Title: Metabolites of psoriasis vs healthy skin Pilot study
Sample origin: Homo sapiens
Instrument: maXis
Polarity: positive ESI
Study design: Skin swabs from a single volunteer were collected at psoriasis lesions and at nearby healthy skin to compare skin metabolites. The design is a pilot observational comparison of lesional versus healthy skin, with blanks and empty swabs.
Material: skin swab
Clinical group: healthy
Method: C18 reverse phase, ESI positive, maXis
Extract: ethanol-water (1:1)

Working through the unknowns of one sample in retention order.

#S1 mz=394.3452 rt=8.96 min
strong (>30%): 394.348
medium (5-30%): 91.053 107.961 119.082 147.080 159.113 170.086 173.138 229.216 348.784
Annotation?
Fragments with one fitting formula: 159.113 C7H15N2O2+.

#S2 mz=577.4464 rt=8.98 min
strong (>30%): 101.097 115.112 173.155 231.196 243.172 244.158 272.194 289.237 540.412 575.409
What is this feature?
Tentative composition C35H61O6+. This scan alone may not settle the call. Much of the strong signal is not assigned to this ion.

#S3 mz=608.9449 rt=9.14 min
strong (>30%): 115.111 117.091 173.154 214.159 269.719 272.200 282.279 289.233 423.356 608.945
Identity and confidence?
Fragments with one fitting formula: 173.154 C10H21O2+, 117.091 C6H13O2+.

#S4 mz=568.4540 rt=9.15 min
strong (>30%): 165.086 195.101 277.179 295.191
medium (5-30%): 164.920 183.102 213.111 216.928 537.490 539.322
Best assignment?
No confident match or formula.

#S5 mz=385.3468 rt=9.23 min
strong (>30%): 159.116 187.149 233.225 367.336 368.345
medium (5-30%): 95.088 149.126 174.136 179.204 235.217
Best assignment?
The ion is C27H45O+. Much of the strong signal is not assigned to this ion.

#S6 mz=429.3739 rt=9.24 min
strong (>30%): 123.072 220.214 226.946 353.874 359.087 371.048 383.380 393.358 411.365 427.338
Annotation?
Tentative composition C29H49O2+. This scan alone may not settle the call. Much of the strong signal is not assigned to this ion.

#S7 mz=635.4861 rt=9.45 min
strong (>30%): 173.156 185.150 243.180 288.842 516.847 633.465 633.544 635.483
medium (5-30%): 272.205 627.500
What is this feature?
No annotation.

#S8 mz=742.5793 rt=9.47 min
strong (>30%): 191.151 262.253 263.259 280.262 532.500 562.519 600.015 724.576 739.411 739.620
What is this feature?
No confident match or formula.

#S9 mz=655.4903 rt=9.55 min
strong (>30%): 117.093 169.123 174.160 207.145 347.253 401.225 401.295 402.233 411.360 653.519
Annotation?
Fragments with one fitting formula: 174.160 C8H20N3O+, 169.123 C10H17O2+.

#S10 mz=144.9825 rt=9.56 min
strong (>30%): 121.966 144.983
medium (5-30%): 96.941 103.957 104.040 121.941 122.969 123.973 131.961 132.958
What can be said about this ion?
Likely inorganic or metal-containing ion. (p = 0.80)

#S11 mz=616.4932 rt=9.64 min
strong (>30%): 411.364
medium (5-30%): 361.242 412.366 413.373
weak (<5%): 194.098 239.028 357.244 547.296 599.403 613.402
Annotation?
Tentative composition C38H66NO5+.

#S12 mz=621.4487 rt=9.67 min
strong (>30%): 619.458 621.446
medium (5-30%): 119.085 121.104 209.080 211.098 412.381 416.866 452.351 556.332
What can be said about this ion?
Tentative composition C38H62NaO5+. Another ion of the same compound would help confirm this. Much of the strong signal is not assigned to this ion.

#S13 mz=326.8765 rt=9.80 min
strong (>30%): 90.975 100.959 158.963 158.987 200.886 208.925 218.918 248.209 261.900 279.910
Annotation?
Likely inorganic or metal-containing ion. (p = 0.65)

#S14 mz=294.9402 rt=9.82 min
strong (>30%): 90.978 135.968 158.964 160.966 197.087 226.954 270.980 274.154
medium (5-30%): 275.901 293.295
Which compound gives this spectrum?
Likely inorganic or metal-containing ion. (p = 0.65)

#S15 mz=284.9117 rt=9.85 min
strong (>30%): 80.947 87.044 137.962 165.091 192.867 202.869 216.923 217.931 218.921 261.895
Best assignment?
Likely inorganic or metal-containing ion. (p = 0.65)
